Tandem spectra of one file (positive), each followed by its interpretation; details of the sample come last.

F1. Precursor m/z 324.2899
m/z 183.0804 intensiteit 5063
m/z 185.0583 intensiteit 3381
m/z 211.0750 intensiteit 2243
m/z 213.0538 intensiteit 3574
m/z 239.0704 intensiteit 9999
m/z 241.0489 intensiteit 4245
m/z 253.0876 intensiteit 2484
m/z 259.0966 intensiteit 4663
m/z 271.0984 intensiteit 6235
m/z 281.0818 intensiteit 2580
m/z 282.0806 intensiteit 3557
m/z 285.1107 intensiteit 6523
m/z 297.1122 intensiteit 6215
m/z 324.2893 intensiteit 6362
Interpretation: The ion is C20H38NO2+. This scan alone may not settle the call. Some main peaks are unassigned, so the spectrum may be mixed. tR 491 s.

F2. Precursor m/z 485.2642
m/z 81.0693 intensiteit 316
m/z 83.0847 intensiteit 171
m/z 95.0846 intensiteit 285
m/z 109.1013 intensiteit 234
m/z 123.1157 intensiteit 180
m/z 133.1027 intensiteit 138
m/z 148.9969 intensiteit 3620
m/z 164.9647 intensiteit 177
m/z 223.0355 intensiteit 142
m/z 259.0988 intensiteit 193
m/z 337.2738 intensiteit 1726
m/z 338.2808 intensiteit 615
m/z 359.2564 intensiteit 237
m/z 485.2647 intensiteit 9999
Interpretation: [M+Na]+ of C23H43O7P; a weak lead is CCCCCC=CCC=CCCCCCCCC(=O)OCC(O)COP(=O)(O)OCC or something close to it. Likely class: Glycerophospholipids. tR 476 s.
Assigned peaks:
- m/z 81.0693 C6H9+
- m/z 83.0847 C6H11+
- m/z 95.0846 C7H11+
- m/z 109.1013 C8H13+
- m/z 148.9969 C2H7NaO4P+
- m/z 337.2738 C21H37O3+
- m/z 359.2564 C21H36NaO3+
- m/z 485.2647 C23H43NaO7P+ (precursor)
Ranked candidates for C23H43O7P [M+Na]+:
- 35% CCCCCC=CCC=CCCCCCCCC(=O)OCC(O)COP(=O)(O)OCC
- 7% CCCCCC=CCC=CCCCCCCCC(=O)OCC(O)COP(=O)(OC)OC (in silico)
- 58% not listed

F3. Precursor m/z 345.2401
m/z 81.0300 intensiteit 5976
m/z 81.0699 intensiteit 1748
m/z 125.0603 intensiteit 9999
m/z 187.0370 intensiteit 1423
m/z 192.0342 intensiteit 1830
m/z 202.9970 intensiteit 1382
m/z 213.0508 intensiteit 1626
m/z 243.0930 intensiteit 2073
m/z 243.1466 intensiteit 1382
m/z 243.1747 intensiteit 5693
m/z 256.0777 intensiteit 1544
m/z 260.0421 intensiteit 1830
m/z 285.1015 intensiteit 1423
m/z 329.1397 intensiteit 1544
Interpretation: Tentative composition C20H34NaO3+. tR 488 s.

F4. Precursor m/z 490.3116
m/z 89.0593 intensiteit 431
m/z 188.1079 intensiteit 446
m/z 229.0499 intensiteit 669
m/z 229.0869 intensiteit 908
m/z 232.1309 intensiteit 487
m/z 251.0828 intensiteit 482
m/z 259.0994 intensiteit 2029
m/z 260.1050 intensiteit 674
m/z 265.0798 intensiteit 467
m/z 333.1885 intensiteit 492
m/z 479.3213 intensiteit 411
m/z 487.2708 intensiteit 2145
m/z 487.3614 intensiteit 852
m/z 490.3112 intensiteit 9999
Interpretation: By mass alone: 89.0593 C4H9O2+. tR 493 s.

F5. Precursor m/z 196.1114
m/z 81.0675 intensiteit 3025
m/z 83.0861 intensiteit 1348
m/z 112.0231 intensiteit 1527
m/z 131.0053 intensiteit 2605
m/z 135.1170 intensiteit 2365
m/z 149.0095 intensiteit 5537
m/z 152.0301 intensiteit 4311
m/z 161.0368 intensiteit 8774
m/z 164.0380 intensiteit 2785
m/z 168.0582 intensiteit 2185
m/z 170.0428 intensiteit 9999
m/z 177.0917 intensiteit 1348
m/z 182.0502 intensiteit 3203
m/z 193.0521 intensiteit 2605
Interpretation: By mass alone: 135.1170 C10H15+. tR 485 s.

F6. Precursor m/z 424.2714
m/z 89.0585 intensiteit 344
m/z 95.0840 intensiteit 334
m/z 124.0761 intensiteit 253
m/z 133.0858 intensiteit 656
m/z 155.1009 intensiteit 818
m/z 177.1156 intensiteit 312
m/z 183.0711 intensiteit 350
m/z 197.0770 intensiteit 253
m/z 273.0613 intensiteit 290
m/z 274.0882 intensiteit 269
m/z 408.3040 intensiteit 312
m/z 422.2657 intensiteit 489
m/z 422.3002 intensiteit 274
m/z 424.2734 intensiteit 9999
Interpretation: By mass alone: 133.0858 C6H13O3+, 124.0761 C7H10NO+. tR 495 s.

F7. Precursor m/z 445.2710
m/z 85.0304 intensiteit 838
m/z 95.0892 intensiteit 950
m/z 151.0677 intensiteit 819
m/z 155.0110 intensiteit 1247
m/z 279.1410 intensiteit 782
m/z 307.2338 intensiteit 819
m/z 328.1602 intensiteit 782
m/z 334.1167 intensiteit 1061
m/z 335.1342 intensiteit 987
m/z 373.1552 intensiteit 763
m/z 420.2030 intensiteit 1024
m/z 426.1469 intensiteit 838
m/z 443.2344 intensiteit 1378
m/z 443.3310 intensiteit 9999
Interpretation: Tentative composition C23H42O6P+. This ion alone may not settle the call. Some main peaks are unassigned, so the spectrum may be mixed. tR 505 s.

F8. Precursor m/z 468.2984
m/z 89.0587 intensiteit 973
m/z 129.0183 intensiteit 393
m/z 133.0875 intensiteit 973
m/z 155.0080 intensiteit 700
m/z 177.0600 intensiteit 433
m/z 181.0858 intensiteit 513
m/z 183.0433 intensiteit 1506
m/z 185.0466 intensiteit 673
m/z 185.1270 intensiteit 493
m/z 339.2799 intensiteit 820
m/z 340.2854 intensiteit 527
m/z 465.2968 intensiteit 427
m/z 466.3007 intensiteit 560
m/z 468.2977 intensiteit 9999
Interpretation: By mass alone: 129.0183 C5H5O4+. tR 494 s.

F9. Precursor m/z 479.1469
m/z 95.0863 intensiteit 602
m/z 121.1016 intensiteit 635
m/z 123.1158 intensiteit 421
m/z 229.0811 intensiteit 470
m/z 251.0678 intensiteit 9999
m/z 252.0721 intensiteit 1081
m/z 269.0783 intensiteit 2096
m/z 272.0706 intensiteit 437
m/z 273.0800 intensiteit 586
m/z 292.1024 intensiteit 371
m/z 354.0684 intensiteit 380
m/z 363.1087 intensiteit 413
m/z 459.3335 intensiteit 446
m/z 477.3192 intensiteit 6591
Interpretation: Tentative composition C28H24NaO6+. This scan alone may not settle the call. tR 504 s.
Assigned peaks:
- m/z 95.0863 C7H11+
- m/z 121.1016 C9H13+
- m/z 123.1158 C9H15+
- m/z 251.0678 C14H12NaO3+
- m/z 269.0783 C14H14NaO4+

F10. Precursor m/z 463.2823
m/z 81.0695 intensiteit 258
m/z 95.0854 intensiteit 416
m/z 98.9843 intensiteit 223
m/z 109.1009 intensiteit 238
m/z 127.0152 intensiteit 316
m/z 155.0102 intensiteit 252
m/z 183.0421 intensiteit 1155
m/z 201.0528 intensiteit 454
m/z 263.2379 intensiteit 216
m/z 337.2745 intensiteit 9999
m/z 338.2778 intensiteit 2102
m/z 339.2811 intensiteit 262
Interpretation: [M+H]+ of C23H43O7P; a weak lead is CCCCCC=CCC=CCCCCCCCC(=O)OCC(O)COP(=O)(O)OCC or something close to it. Likely class: Glycerophospholipids. tR 476 s.
Assigned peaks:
- m/z 95.0854 C7H11+
- m/z 183.0421 C5H12O5P+
- m/z 201.0528 C5H14O6P+
- m/z 337.2745 C21H37O3+
Ranked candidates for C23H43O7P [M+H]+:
- 41% CCCCCC=CCC=CCCCCCCCC(=O)OCC(O)COP(=O)(O)OCC
- 5% CCCCCC=CCC=CCCCCCCCC(=O)OC(CO)COP(=O)(O)OCC (in silico)
- 54% not listed

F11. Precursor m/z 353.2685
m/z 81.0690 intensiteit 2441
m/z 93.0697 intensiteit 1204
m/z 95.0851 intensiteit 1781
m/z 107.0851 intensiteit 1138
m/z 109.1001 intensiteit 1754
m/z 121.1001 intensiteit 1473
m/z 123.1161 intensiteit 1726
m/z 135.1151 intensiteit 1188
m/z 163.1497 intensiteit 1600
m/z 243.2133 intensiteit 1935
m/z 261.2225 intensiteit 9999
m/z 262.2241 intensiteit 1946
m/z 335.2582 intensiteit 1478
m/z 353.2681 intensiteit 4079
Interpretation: The ion is C21H37O4+. This scan alone may not settle the call. tR 483 s.

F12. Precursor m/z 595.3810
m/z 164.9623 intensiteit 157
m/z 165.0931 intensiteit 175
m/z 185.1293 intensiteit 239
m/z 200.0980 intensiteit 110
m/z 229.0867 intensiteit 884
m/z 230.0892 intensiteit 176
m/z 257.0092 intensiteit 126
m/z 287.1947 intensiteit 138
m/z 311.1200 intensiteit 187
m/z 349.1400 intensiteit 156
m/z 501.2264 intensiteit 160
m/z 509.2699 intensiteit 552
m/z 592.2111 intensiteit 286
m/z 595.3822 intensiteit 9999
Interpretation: Tentative composition C31H56NaO9+. This ion alone may not settle the call. tR 480 s.

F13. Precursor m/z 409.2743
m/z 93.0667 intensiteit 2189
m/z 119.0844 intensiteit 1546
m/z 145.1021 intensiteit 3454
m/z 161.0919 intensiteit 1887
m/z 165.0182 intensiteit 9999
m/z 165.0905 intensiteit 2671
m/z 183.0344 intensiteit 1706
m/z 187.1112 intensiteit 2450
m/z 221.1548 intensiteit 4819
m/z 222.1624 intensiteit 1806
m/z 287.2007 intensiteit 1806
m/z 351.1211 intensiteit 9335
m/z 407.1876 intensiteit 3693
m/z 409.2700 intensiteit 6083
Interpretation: By mass alone: 161.0919 C6H13N2O3+. tR 493 s.

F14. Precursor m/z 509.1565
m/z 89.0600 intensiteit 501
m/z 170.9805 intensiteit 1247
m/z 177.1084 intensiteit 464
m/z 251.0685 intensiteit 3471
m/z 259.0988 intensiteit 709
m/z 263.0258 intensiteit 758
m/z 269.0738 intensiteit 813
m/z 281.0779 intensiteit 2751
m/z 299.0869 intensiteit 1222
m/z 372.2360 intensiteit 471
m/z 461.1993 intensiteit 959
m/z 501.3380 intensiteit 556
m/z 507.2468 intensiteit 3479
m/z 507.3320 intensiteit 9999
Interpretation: The ion is C29H26NaO7+. This scan alone may not settle the call. Some main peaks are unassigned, so the spectrum may be mixed. tR 491 s.

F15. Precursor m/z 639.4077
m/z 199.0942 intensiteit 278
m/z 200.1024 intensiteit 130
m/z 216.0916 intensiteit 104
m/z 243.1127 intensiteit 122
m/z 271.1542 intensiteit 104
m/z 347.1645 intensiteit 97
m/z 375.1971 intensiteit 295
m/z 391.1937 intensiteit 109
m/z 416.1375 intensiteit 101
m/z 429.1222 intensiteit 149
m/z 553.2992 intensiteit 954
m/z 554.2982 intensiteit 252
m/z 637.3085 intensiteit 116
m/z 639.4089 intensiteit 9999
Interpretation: [M+Na]+ of C33H60O10; a weak lead is Nonoxynol-9, CCCCCCCCCc1ccc(OCCOCCOCCOCCOCCOCCOCCOCCOCCO)cc1 or something close to it. This ion alone may not settle the call. tR 480 s.
Assigned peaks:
- m/z 199.0942 C8H16NaO4+
- m/z 271.1542 C14H23O5+
- m/z 391.1937 C16H32NaO9+
- m/z 553.2992 C27H46NaO10+ (loss of C6H14)
- m/z 639.4089 C33H60NaO10+ (precursor)

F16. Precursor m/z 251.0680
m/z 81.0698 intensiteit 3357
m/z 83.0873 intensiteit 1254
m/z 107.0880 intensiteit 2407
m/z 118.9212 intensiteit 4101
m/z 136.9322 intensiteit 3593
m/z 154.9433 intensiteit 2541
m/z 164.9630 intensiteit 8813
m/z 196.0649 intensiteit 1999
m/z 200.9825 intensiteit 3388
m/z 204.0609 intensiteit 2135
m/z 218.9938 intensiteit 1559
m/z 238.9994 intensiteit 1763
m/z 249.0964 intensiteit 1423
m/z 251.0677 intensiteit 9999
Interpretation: Tentative composition C14H12NaO3+. Some main peaks are unassigned, so the spectrum may be mixed. tR 487 s.

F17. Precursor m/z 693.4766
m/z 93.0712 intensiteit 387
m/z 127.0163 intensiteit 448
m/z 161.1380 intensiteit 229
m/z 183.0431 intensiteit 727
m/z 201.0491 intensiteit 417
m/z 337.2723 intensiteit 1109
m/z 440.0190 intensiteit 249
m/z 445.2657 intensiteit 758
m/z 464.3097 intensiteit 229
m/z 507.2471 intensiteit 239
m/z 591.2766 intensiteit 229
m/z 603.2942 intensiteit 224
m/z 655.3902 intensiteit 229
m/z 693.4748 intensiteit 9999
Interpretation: Tentative composition C34H70NaO12+. This ion alone may not settle the call. tR 499 s.

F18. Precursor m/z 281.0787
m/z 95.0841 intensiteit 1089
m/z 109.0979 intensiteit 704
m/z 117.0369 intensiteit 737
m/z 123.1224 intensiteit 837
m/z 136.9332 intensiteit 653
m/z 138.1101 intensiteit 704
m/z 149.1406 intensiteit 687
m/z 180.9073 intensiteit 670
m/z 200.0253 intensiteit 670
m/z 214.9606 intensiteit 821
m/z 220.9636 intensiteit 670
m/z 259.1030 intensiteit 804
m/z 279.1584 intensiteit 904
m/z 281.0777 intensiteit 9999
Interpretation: Tentative composition C15H14NaO4+. tR 480 s.

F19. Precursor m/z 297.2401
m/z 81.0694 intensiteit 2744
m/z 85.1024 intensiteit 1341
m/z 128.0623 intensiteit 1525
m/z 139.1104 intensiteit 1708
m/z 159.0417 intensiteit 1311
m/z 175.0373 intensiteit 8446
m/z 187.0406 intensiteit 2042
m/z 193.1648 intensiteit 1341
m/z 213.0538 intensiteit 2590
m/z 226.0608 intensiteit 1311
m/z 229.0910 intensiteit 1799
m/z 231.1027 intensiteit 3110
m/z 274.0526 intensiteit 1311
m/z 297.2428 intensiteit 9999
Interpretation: By mass alone: 81.0694 C6H9+. tR 503 s.

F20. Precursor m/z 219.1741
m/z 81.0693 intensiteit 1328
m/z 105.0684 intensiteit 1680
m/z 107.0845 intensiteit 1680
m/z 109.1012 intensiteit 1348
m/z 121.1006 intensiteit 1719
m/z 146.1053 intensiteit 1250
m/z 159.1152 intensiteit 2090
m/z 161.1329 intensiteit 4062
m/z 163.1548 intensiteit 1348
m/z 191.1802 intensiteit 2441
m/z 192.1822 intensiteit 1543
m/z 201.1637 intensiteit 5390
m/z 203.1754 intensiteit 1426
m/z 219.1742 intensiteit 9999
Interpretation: The ion is C15H23O+. tR 484 s.

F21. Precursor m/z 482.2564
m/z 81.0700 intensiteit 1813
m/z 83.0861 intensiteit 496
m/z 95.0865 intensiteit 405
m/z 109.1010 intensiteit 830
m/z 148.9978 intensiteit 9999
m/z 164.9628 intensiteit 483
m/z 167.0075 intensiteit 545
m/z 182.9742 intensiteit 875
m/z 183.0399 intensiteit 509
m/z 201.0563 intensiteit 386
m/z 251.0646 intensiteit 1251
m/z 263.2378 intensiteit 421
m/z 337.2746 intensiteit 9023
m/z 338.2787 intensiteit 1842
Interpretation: By mass alone: 109.1010 C8H13+, 81.0700 C6H9+. tR 479 s.

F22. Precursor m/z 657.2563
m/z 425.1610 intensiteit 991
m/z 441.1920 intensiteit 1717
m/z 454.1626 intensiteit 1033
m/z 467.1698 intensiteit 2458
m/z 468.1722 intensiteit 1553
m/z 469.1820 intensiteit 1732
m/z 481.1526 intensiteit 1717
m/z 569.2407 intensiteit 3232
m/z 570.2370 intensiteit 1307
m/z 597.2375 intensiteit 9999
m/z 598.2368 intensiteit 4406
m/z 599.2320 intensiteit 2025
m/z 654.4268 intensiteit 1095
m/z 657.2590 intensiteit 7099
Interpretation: Tentative composition C35H37N4O9+. This scan alone may not settle the call. tR 505 s.

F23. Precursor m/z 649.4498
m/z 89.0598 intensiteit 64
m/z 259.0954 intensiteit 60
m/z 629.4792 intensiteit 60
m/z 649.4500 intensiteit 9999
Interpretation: Tentative composition C32H66NaO11+. This ion alone may not settle the call. tR 496 s.

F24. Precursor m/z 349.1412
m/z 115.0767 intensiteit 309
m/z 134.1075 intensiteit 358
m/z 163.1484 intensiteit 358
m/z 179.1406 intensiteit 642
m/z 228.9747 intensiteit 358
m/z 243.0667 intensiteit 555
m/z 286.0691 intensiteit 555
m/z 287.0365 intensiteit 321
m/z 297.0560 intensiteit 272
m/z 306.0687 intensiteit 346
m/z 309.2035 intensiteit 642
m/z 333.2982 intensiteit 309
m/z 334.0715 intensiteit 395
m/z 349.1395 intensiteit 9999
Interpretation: Tentative composition C20H22NaO4+. This scan alone may not settle the call. tR 499 s.

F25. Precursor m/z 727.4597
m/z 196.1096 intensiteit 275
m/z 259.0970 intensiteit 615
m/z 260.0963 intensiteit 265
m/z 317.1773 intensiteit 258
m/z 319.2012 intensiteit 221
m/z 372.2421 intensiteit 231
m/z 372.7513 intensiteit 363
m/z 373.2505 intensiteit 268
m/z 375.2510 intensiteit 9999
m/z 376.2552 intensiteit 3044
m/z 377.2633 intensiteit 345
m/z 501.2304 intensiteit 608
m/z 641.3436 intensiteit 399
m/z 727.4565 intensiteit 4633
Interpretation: Tentative composition C39H67O12+. This scan alone may not settle the call. tR 484 s.

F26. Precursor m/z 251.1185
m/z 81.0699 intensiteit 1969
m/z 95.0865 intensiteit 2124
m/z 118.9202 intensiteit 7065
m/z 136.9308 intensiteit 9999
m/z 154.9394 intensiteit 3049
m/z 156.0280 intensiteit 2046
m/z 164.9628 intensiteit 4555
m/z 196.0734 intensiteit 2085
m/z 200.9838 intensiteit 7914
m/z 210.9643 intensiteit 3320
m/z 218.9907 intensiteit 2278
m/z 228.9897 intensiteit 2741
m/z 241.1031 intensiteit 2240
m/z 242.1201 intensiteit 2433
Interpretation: By mass alone: 81.0699 C6H9+. tR 485 s.

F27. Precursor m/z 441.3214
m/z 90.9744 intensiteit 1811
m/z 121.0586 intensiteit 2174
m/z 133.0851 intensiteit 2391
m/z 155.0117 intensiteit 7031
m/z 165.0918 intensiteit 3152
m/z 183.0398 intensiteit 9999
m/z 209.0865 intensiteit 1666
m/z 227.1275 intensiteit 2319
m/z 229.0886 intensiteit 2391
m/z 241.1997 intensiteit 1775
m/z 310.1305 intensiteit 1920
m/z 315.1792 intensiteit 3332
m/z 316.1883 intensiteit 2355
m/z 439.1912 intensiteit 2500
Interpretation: Tentative composition C25H45O6+. This scan alone may not settle the call. Some main peaks are unassigned, so the spectrum may be mixed. tR 486 s.

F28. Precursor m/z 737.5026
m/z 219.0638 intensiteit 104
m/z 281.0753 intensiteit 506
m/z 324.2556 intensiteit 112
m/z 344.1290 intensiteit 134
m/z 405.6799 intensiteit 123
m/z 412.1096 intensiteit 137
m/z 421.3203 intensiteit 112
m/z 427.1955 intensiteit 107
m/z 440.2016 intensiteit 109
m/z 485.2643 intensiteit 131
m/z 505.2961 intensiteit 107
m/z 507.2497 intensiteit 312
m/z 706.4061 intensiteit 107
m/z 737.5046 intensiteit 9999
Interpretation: Tentative composition C36H74NaO13+. This ion alone may not settle the call. tR 498 s.

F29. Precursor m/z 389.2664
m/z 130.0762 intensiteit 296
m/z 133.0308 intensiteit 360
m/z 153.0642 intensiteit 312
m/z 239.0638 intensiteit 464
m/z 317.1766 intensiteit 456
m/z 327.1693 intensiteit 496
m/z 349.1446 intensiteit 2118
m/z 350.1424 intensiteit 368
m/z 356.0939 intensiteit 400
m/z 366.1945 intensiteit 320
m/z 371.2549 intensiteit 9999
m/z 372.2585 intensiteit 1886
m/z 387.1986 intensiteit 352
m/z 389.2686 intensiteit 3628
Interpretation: Tentative composition C22H38NaO4+. This scan alone may not settle the call. tR 491 s.
Assigned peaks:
- m/z 371.2549 C22H36NaO3+ (loss of H2O)
- m/z 389.2686 C22H38NaO4+ (precursor)

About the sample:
Species: Citrus sinensis
MS platform: maXis 4G
Preparation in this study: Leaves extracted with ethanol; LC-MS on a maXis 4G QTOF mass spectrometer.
Extract: ethanol
Material: leaf
Method: maXis 4G LC-MS
Data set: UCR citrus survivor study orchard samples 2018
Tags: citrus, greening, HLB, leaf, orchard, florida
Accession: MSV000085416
